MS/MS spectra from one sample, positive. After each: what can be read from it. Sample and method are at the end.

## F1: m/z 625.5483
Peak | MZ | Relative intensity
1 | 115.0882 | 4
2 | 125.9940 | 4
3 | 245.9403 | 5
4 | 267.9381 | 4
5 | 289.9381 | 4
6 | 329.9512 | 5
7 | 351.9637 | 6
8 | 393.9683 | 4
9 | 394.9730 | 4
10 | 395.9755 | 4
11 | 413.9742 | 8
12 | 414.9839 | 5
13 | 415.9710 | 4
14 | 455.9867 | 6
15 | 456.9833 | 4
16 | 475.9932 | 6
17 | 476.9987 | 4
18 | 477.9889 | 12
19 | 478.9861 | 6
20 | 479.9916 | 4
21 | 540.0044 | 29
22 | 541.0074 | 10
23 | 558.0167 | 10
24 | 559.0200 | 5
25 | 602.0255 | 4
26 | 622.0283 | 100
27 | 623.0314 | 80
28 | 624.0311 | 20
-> Ion formula C37H73N2O5+; adduct and structure open. Much of the strong signal is not assigned to this ion. tR 10.7 min.

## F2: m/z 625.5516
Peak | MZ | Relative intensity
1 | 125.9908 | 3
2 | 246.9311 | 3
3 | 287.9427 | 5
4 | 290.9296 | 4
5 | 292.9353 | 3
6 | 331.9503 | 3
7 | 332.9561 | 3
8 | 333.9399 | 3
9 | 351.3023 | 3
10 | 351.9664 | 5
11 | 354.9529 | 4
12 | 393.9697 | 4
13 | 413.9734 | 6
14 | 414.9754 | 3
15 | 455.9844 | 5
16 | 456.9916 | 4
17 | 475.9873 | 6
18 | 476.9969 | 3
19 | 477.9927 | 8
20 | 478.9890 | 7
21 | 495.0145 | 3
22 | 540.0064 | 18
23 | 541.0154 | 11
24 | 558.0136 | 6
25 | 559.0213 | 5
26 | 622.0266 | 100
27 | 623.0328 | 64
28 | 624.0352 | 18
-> Ion formula C37H73N2O5+; adduct and structure open. Much of the strong signal is not assigned to this ion. tR 10.8 min.

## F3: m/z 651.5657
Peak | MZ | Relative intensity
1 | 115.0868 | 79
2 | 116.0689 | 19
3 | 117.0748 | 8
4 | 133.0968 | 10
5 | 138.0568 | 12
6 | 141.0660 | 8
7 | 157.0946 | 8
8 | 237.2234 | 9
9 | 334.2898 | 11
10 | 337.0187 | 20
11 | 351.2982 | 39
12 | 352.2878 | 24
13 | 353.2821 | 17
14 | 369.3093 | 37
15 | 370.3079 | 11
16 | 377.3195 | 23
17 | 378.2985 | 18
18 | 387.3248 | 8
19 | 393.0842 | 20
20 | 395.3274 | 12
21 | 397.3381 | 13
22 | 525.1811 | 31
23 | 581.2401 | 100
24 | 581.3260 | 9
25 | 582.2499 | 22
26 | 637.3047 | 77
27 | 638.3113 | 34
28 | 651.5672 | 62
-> Best ion formula, uncertain: C39H75N2O5+. This scan alone may not settle the call. tR 11.0 min.

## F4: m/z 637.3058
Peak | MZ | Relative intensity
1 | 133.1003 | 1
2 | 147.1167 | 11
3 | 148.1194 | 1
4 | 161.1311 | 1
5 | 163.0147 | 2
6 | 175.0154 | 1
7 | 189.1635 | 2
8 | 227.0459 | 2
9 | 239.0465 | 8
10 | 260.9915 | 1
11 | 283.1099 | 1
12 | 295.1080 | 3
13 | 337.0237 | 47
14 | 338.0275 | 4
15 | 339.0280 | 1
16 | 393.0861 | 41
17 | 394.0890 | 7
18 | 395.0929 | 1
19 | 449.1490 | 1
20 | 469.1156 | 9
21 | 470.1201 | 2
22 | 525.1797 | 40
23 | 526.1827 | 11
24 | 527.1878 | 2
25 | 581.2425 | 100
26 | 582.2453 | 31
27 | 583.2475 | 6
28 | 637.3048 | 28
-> Neutral losses: C4H8 to 581.2425. Best ion formula, uncertain: C33H51O8P2+. tR 11.1 min.
Candidates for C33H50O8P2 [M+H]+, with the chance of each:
CC(C)(C)c1ccc(OP2(=O)OCC3(CO2)COP(=O)(Oc2ccc(C(C)(C)C)cc2C(C)(C)C)OC3)c(C(C)(C)C)c1, p=47%
none of these, p=53%

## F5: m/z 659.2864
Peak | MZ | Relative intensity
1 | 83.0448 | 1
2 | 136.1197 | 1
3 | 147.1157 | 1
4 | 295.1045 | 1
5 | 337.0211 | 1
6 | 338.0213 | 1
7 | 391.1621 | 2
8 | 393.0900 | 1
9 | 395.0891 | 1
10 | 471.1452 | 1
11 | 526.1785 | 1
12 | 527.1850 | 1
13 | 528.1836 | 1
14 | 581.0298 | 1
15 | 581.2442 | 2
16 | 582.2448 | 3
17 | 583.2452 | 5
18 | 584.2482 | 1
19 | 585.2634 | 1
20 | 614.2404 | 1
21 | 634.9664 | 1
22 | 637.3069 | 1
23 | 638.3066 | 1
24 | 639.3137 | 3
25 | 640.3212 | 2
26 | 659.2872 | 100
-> Best ion formula, uncertain: C33H50NaO8P2+. tR 11.1 min.

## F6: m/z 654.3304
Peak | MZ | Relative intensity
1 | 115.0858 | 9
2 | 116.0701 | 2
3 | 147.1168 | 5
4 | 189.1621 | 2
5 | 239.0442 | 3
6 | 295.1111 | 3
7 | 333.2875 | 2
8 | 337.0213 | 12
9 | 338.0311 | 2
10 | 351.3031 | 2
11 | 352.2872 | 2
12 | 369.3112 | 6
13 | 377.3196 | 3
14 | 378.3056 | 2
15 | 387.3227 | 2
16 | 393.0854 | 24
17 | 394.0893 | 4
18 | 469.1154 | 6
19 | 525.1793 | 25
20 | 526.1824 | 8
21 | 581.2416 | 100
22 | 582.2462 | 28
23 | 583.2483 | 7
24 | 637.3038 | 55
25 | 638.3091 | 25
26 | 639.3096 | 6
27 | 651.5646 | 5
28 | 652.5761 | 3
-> Neutral losses: NH3 to 637.3038. Best ion formula, uncertain: C33H54NO8P2+. The call may need more than this one scan. tR 11.1 min.
Candidates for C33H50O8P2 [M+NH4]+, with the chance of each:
CC(C)(C)c1ccc(OP2(=O)OCC3(CO2)COP(=O)(Oc2ccc(C(C)(C)C)cc2C(C)(C)C)OC3)c(C(C)(C)C)c1, p=30%
none of these, p=70%

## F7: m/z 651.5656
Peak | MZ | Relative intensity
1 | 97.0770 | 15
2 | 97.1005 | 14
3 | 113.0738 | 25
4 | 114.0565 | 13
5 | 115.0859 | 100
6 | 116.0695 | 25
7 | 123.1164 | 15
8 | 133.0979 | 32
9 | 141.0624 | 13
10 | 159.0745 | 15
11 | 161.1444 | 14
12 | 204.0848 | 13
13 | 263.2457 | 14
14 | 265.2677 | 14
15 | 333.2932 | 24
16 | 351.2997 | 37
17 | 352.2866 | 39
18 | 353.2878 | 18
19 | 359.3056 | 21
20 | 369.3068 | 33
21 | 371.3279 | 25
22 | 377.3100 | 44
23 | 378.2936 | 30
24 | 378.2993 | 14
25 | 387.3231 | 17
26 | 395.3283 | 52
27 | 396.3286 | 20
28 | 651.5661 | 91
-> Small ions: 123.1164 C9H15+, 116.0695 C5H10NO2+, 115.0859 C5H11N2O+, 97.1005 C7H13+, 97.0770 C5H9N2+. tR 11.5 min.

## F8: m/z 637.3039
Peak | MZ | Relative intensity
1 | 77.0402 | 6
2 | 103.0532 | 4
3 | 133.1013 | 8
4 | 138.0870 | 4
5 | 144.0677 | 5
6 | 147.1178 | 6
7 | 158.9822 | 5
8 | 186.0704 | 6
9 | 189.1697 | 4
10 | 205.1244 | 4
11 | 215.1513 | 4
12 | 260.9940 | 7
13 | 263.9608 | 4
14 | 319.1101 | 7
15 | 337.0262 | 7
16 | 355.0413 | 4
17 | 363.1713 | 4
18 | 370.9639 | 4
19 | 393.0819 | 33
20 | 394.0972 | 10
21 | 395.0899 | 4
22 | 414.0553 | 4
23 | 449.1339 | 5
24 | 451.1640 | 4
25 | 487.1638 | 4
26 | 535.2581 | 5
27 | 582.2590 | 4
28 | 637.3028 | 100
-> Small ions: 147.1178 C11H15+, 133.1013 C10H13+. tR 11.7 min.

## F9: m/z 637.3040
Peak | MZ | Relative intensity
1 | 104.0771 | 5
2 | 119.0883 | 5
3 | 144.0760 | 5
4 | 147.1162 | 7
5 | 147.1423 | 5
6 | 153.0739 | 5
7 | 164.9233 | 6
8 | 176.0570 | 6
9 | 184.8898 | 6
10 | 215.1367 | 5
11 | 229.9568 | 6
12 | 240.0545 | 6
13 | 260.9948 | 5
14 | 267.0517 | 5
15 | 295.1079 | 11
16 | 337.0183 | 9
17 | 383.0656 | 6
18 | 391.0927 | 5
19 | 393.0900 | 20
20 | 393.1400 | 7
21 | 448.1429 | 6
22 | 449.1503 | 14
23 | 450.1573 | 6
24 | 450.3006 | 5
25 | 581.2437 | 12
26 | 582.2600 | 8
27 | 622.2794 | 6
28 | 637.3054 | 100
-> Neutral losses: C4H8 to 581.2437. Small ions: 147.1162 C11H15+, 144.0760 C5H10N3O2+. tR 11.7 min.

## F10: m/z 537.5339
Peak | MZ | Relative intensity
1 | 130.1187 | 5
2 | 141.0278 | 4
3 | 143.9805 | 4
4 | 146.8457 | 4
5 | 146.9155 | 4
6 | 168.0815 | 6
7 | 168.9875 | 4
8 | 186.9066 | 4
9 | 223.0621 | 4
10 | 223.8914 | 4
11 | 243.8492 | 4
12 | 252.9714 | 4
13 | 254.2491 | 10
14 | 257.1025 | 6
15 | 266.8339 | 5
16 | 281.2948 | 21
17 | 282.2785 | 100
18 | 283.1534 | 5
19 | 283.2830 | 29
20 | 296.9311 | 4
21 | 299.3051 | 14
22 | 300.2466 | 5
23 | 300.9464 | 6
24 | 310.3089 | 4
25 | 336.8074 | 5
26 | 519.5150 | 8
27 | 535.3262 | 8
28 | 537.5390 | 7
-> Likely formula C34H68N2O2 ([M+H]+, ion C34H69N2O2+). This scan alone may not settle the call. tR 12.6 min.
Candidates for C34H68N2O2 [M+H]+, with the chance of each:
N-[2-(hexadecanoylamino)ethyl]hexadecanamide, CCCCCCCCCCCCCCCC(=O)NCCNC(=O)CCCCCCCCCCCCCCC, p=28%
2-hexyl-N-[2-(2-hexyldecanoylamino)ethyl]decanamide, CCCCCCCCC(CCCCCC)C(=O)NCCNC(=O)C(CCCCCC)CCCCCCCC, p=4%
none of these, p=68%

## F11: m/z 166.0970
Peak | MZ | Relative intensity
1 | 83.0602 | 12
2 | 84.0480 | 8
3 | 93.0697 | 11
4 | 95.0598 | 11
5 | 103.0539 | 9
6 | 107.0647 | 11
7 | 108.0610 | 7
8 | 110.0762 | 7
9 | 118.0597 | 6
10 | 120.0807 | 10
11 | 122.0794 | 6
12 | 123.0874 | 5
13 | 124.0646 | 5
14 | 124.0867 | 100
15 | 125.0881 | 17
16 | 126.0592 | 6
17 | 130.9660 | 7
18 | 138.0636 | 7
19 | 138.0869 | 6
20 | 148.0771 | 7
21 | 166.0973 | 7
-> Neutral losses: C2H2O to 124.0867. Main product ions: 124.0867 C6H10N3+, 95.0598 C5H7N2+, 93.0697 C7H9+, 83.0602 C4H7N2+. Best ion formula, uncertain: C8H12N3O+. tR 13.8 min.

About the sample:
Organism or sample type: Solanum tuberosum
Instrument: maXis Impact
This injection: strain: All Blue; material: potato tuber; method: C18 reversed-phase, positive polarity, maXis Impact; treatment: raw (unprocessed); flesh color: Purple
Project: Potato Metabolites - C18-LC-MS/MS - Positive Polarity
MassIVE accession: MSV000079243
